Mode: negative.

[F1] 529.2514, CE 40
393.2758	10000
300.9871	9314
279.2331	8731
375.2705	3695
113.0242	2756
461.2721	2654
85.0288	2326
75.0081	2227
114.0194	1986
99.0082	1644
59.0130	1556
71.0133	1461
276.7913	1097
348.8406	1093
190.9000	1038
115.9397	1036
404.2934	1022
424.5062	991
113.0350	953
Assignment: Unknown. The spectrum may be mixed. tR 8.7 min.

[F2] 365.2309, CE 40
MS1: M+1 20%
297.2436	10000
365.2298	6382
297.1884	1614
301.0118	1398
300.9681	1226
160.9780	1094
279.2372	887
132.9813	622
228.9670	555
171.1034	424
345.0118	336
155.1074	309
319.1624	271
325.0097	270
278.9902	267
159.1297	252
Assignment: The ion is C19H34NaO5-. This ion alone may not settle the call. tR 8.8 min.

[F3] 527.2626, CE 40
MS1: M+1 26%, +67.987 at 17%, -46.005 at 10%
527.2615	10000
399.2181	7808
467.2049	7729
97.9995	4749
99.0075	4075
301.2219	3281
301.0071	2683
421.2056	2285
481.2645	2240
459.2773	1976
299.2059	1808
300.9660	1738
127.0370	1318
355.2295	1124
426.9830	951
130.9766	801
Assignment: The ion is C23H44O11P-. This ion alone may not settle the call. tR 8.8 min.

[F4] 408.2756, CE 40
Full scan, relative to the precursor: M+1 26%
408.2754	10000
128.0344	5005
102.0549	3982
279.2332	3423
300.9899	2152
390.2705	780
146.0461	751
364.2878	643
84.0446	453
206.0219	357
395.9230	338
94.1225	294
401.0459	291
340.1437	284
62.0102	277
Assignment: Not annotated. tR 8.8 min.

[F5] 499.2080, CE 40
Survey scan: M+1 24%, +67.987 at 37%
152.9950	10000
431.2202	6323
78.9579	4810 O3P-
158.9779	1332
300.9835	1105
431.3247	549
226.9671	532
130.9832	444
96.9691	302
295.2287	285
57.9860	269
301.0180	269
107.0485	252
125.0971	249
Assignment: Tentative composition C22H37NaO9P-. This ion alone may not settle the call. Confidence 0.50. tR 8.8 min.

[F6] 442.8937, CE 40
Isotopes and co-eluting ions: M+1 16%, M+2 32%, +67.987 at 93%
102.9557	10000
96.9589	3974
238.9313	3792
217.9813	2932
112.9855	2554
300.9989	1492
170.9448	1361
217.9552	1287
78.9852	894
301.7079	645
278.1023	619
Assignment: Reads as inorganic or metal-containing ion. Confidence 0.80. tR 8.7 min.

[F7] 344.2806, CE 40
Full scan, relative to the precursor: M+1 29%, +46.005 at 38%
344.2803	10000 precursor
88.0392	5308 C3H6NO2-
100.0391	5146 C4H6NO2-
267.2326	2173
255.2363	1282
300.9955	1172
308.2629	1074
60.0447	963 C2H6NO-
312.2576	771
253.2181	745
225.2229	743
316.2881	642
278.2524	479
86.0238	402 C3H4NO2-
70.0286	354 C3H4NO-
293.0412	353
262.3201	309
65.0567	278
53.0556	266
Assignment: Likely formula C19H39NO4 ([M-H]-, ion C19H38NO4-). This ion alone may not settle the call. Confidence 0.70. tR 8.8 min.

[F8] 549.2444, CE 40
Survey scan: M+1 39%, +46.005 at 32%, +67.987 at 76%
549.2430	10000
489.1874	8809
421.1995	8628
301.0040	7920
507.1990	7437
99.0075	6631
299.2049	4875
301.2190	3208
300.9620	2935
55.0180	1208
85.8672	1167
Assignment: Tentative composition C23H43NaO11P-. This ion alone may not settle the call. tR 8.8 min.

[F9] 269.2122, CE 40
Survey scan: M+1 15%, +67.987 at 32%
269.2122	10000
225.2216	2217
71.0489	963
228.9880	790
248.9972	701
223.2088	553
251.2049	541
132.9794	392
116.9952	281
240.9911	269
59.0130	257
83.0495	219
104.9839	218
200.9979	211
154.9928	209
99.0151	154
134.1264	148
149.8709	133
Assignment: Neutral losses: CO2 to 225.2216. tR 8.8 min.

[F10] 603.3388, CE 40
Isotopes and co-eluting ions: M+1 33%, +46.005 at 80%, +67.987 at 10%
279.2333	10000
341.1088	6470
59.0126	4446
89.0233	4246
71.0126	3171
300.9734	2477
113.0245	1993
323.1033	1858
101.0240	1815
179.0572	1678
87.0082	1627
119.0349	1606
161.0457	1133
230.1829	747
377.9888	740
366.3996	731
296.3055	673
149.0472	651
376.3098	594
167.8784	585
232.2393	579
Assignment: Tentative composition C30H51O12-. This ion alone may not settle the call. tR 8.8 min.

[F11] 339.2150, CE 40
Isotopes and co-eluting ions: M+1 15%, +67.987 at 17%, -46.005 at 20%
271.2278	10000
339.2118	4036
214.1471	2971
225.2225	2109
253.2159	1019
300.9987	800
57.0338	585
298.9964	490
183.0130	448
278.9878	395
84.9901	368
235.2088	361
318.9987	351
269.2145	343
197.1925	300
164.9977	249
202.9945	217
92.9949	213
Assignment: Tentative composition C17H32NaO5-. This ion alone may not settle the call. tR 8.8 min.

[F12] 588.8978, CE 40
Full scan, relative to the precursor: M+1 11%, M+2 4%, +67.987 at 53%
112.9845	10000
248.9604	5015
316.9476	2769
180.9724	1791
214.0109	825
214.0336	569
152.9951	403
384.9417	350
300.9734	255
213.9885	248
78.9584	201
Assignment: Reads as inorganic or metal-containing ion. Confidence 0.80. tR 8.8 min.

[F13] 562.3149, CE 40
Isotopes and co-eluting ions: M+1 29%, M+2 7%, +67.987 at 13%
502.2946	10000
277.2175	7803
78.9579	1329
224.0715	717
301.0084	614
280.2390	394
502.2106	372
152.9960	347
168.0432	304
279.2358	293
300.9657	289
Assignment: Tentative composition C27H49NO9P-. A better scan would help confirm this. tR 8.8 min.

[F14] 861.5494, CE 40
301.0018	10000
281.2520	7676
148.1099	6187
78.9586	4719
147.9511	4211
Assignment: Tentative composition C45H82O13P-. A better scan would help confirm this. The spectrum may be mixed. tR 8.7 min.

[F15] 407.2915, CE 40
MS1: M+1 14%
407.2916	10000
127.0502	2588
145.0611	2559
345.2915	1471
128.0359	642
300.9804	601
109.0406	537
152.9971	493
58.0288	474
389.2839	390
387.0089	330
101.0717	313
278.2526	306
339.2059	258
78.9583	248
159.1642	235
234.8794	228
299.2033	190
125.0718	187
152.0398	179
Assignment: Not annotated. tR 8.7 min.

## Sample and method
Source: Triticum aestivum
Mass spectrometer: Thermo Q Exactive HF-X Orbitrap
This injection: extract: 80% methanol; material: grain; strain: Zhoumai 22; method: negative polarity, C18; chromatography: Reversed phase; Thermo Hypersil GOLD C18 (100 x 2.1mm, 1.9um); cultivar: ZM22
Dataset: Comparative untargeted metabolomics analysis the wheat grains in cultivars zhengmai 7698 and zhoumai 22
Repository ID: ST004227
